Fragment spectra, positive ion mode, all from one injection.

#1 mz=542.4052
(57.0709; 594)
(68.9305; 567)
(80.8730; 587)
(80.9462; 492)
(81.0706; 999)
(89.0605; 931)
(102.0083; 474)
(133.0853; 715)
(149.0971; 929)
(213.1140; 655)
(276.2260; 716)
Best ion formula, uncertain: C30H56NO7+. Energy setting: 27.5.
Assigned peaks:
- 57.0709: C4H9+
- 81.0706: C6H9+
- 149.0971: C10H13O+

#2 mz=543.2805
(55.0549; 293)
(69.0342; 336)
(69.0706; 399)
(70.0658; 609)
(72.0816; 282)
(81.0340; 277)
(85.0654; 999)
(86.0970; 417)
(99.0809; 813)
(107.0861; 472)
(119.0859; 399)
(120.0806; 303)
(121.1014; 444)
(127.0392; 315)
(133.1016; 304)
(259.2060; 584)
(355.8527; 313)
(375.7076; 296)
Fragments with one fitting formula: 133.1016 C10H13+, 127.0392 C6H7O3+, 121.1014 C9H13+, 120.0806 C8H10N+, 119.0859 C9H11+, 107.0861 C8H11+, 99.0809 C6H11O+, 86.0970 C5H12N+, 85.0654 C5H9O+, 81.0340 C5H5O+. Often a marker: 120.0806 (phenylalanine immonium), 86.0970 (leucine or isoleucine immonium); isomers are possible. Energy setting: 27.5.

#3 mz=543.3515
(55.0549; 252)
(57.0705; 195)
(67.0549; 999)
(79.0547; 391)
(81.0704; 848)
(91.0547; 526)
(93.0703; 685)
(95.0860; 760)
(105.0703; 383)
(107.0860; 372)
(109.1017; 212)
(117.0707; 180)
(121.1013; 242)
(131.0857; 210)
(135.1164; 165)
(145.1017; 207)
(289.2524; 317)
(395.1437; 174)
Best ion formula, uncertain: C33H51O4S+. Energy setting: 27.5.
Assigned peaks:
- 55.0549: C4H7+
- 57.0705: C4H9+
- 67.0549: C5H7+
- 79.0547: C6H7+
- 81.0704: C6H9+
- 91.0547: C7H7+
- 93.0703: C7H9+
- 95.0860: C7H11+
- 105.0703: C8H9+
- 107.0860: C8H11+
- 109.1017: C8H13+
- 117.0707: C9H9+
- 121.1013: C9H13+
- 131.0857: C10H11+
- 135.1164: C10H15+
- 145.1017: C11H13+
- 289.2524: C20H33O+

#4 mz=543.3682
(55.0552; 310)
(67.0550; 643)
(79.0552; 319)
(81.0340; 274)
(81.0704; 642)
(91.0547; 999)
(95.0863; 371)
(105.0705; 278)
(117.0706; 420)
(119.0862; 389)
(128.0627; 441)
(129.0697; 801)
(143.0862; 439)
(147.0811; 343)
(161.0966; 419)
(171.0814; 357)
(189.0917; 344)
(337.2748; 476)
Best ion formula, uncertain: C33H51O6+. Energy setting: 27.5.
Assigned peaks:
- 55.0552: C4H7+
- 67.0550: C5H7+
- 79.0552: C6H7+
- 81.0340: C5H5O+
- 81.0704: C6H9+
- 91.0547: C7H7+
- 95.0863: C7H11+
- 105.0705: C8H9+
- 117.0706: C9H9+
- 119.0862: C9H11+
- 128.0627: C10H8+•
- 129.0697: C10H9+
- 143.0862: C11H11+
- 147.0811: C10H11O+
- 161.0966: C11H13O+
- 171.0814: C12H11O+
- 189.0917: C12H13O2+
- 337.2748: C21H37O3+

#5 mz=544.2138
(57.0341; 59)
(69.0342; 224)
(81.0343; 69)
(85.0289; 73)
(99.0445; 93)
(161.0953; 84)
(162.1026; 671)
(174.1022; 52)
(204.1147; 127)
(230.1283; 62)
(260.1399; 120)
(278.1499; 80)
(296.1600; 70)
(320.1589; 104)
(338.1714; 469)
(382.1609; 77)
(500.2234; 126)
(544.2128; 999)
Neutral losses: C6H10O5 to 382.1609. Fragments with one fitting formula: 162.1026 C9H12N3+, 99.0445 C5H7O2+, 85.0289 C4H5O2+. Energy setting: 27.5.

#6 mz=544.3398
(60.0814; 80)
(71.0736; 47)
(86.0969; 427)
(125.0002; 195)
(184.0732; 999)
Likely the lipid LPC 20:4 (C28H50NO7P, [M+H]+). Energy setting: 27.5.
Assigned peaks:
- 60.0814: C3H10N+
- 86.0969: C5H12N+
- 125.0002: C2H6O4P+
- 184.0732: C5H15NO4P+

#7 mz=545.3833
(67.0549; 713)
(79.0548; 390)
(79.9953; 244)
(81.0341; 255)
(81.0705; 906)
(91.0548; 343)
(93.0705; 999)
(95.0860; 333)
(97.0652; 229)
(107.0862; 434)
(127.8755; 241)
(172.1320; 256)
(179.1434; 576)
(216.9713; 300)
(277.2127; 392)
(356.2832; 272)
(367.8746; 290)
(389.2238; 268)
Fragments with one fitting formula: 107.0862 C8H11+, 97.0652 C6H9O+, 95.0860 C7H11+, 93.0705 C7H9+, 91.0548 C7H7+, 81.0705 C6H9+, 81.0341 C5H5O+, 79.0548 C6H7+, 67.0549 C5H7+. Often a marker: 91.0548 (benzyl or tropylium); isomers are possible. Energy setting: 27.5.

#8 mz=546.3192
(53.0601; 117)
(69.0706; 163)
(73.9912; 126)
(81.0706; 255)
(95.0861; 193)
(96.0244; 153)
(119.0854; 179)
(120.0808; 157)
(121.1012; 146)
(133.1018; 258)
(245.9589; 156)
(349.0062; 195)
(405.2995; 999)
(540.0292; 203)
Ion C27H49NO8P+, likely [M+H]+ of C27H48NO8P; structure open. Likely class: Glycerophospholipids. Energy setting: 27.5.
Assigned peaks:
- 69.0706: C5H9+
- 81.0706: C6H9+
- 95.0861: C7H11+
- 119.0854: C9H11+
- 120.0808: C8H10N+
- 121.1012: C9H13+
- 133.1018: C10H13+
- 405.2995: C25H41O4+

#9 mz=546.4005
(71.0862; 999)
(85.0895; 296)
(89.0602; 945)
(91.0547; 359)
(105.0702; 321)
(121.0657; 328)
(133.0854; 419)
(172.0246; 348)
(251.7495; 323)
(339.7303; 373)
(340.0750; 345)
Best ion formula, uncertain: C29H56NO8+. Energy setting: 27.5.
Assigned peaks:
- 71.0862: C5H11+
- 91.0547: C7H7+
- 105.0702: C8H9+
- 121.0657: C8H9O+
- 172.0246: C6H6NO5+

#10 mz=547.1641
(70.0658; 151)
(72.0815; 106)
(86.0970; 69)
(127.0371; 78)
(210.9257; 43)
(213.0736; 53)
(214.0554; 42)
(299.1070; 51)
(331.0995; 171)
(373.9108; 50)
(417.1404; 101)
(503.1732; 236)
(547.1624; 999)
Fragments with one fitting formula: 86.0970 C5H12N+, 70.0658 C4H8N+. Often a marker: 86.0970 (leucine or isoleucine immonium), 70.0658 (proline immonium); isomers are possible. Energy setting: 27.5.

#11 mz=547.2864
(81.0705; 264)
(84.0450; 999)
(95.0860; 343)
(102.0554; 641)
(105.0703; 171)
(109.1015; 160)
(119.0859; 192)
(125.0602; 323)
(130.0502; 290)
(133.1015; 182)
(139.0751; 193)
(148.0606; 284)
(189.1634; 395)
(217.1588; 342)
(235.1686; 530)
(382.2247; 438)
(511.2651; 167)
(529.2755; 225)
Fragments with one fitting formula: 148.0606 C5H10NO4+, 133.1015 C10H13+, 130.0502 C5H8NO3+, 125.0602 C7H9O2+, 119.0859 C9H11+, 109.1015 C8H13+, 105.0703 C8H9+, 102.0554 C4H8NO2+, 95.0860 C7H11+, 84.0450 C4H6NO+, 81.0705 C6H9+. Often a marker: 84.0450 (glutamate or glutamine fragment); isomers are possible. Energy setting: 27.5.

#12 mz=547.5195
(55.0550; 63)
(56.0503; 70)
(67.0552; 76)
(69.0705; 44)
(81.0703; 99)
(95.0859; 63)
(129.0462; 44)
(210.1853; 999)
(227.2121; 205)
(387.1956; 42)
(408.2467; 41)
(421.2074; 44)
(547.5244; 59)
Ion C35H67N2O2+, likely [M+H]+ of C35H66N2O2; structure open. Energy setting: 27.5.
Assigned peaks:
- 55.0550: C4H7+
- 56.0503: C3H6N+
- 67.0552: C5H7+
- 69.0705: C5H9+
- 81.0703: C6H9+
- 95.0859: C7H11+
- 210.1853: C13H24NO+
- 227.2121: C13H27N2O+
- 547.5244: C35H67N2O2+ (precursor)

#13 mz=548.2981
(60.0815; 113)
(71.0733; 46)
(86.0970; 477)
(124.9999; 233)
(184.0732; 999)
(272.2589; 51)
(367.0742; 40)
Candidate ion formulas, none certain: C26H47NO9P+, score 0.53; C31H43NNaO6+, score 0.13; C28H47KNO7+, score 0.12. The first would be C26H46NO9P as [M+H]+. Under C26H47NO9P+: peaks explained: 272.2589 C16H34NO2+, 184.0732 C5H15NO4P+, 124.9999 C2H6O4P+, 86.0970 C5H12N+, 60.0815 C3H10N+. Energy setting: 27.5.

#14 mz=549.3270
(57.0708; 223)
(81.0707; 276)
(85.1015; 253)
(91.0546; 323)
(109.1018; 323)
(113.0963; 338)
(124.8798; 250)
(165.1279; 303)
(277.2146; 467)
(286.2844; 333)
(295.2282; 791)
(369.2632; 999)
Fragments with one fitting formula: 165.1279 C11H17O+, 113.0963 C7H13O+, 109.1018 C8H13+, 91.0546 C7H7+, 85.1015 C6H13+. Often a marker: 91.0546 (benzyl or tropylium); isomers are possible. Energy setting: 27.5.

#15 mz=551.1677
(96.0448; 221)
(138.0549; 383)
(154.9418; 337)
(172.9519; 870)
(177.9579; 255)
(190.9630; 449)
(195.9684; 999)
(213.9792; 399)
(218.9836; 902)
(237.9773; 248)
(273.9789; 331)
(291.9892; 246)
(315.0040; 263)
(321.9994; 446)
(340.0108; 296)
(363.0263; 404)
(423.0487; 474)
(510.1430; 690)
Fragments with one fitting formula: 138.0549 C7H8NO2+, 96.0448 C5H6NO+. Energy setting: 27.5.

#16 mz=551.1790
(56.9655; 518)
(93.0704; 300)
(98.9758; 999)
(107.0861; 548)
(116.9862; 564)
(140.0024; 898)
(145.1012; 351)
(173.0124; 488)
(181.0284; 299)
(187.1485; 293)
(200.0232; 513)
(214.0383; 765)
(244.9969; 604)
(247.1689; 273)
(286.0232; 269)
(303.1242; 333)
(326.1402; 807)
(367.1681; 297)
Fragments with one fitting formula: 145.1012 C11H13+, 107.0861 C8H11+, 93.0704 C7H9+. Energy setting: 27.5.

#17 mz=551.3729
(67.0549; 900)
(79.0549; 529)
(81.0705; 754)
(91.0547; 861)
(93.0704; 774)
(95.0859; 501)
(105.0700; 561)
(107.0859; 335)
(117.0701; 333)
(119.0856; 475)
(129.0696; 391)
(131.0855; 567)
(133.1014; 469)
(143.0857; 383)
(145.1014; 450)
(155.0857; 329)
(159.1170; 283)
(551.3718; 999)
Best ion formula, uncertain: C35H51O5+. Energy setting: 27.5.
Assigned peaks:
- 67.0549: C5H7+
- 79.0549: C6H7+
- 81.0705: C6H9+
- 91.0547: C7H7+
- 93.0704: C7H9+
- 95.0859: C7H11+
- 105.0700: C8H9+
- 107.0859: C8H11+
- 117.0701: C9H9+
- 119.0856: C9H11+
- 129.0696: C10H9+
- 131.0855: C10H11+
- 133.1014: C10H13+
- 143.0857: C11H11+
- 145.1014: C11H13+
- 155.0857: C12H11+
- 159.1170: C12H15+
- 551.3718: C35H51O5+ (precursor)

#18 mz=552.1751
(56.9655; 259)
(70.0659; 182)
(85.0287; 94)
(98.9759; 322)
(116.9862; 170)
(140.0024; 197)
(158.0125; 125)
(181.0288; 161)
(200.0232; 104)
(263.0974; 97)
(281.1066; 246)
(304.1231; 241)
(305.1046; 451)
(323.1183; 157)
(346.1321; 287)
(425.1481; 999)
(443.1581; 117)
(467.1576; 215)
Fragments with one fitting formula: 85.0287 C4H5O2+. Energy setting: 27.5.

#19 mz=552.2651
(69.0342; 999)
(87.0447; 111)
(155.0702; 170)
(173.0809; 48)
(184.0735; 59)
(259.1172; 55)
Likely CC(O)CC(=O)OC(C)CC(=O)OC(C)CC(=O)OC(C)CC(=O)OC(C)CC(=O)OC(C)CC(=O)O (C24H38O13, [M+NH4]+). Likely class: Carboxylic acids and derivatives. Energy setting: 27.5.
Possible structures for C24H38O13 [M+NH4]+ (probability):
- CC(O)CC(=O)OC(C)CC(=O)OC(C)CC(=O)OC(C)CC(=O)OC(C)CC(=O)OC(C)CC(=O)O 0.78
- other 0.22
Assigned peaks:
- 69.0342: C4H5O+
- 87.0447: C4H7O2+
- 155.0702: C8H11O3+
- 173.0809: C8H13O4+
- 259.1172: C12H19O6+

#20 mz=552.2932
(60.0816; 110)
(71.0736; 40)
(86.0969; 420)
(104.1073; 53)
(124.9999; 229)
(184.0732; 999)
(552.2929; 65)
Candidate ion formulas, none certain: C30H43NNaO7+, score 0.38. Fragments with one fitting formula: 104.1073 C5H14NO+, 86.0969 C5H12N+. Energy setting: 27.5.

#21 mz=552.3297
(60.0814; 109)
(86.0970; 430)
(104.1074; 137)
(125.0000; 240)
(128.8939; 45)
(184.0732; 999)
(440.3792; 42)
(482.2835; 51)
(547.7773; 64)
Tentatively the lipid LPC 18:2;O2 (C26H50NO9P, [M+H]+). Energy setting: 27.5.
Assigned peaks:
- 60.0814: C3H10N+
- 86.0970: C5H12N+
- 104.1074: C5H14NO+
- 125.0000: C2H6O4P+
- 184.0732: C5H15NO4P+

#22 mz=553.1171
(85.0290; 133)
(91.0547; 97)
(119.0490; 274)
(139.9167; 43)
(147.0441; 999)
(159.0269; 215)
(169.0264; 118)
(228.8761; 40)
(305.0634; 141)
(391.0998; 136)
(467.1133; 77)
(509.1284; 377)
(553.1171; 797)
Neutral losses: CO2 to 509.1284. Fragments with one fitting formula: 119.0490 C8H7O+, 91.0547 C7H7+, 85.0290 C4H5O2+. Energy setting: 27.5.

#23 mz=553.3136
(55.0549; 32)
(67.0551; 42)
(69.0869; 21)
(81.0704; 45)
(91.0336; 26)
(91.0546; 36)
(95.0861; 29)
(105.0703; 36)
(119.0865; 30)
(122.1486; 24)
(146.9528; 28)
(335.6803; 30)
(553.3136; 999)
Best ion formula, uncertain: C31H46NaO7+. Energy setting: 27.5.
Assigned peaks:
- 55.0549: C4H7+
- 67.0551: C5H7+
- 81.0704: C6H9+
- 91.0546: C7H7+
- 95.0861: C7H11+
- 105.0703: C8H9+
- 119.0865: C9H11+
- 553.3136: C31H46NaO7+ (precursor)

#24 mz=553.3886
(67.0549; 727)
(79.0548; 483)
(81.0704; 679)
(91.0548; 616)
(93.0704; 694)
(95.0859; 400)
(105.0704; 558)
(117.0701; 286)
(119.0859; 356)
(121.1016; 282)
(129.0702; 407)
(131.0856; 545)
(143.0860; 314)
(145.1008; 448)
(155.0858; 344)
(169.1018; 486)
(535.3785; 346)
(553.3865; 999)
Neutral losses: H2O to 535.3785. Fragments with one fitting formula: 169.1018 C13H13+, 155.0858 C12H11+, 143.0860 C11H11+, 131.0856 C10H11+, 129.0702 C10H9+, 121.1016 C9H13+, 119.0859 C9H11+, 117.0701 C9H9+, 105.0704 C8H9+, 95.0859 C7H11+, 93.0704 C7H9+, 91.0548 C7H7+, 81.0704 C6H9+, 79.0548 C6H7+. Often a marker: 91.0548 (benzyl or tropylium); isomers are possible. Energy setting: 27.5.

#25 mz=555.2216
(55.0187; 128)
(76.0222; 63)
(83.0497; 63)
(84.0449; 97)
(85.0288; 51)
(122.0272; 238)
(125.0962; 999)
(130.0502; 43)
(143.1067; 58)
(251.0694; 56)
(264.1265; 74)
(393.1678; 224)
Fragments with one fitting formula: 143.1067 C8H15O2+, 125.0962 C8H13O+, 85.0288 C4H5O2+, 84.0449 C4H6NO+, 83.0497 C5H7O+. Energy setting: 27.5.

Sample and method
Source given for the study: Physcomitrium patens
Acquired on: Q Exactive
Project: Reference metabolome of Physcomitrium patens, several tissues, redundant spectra removed
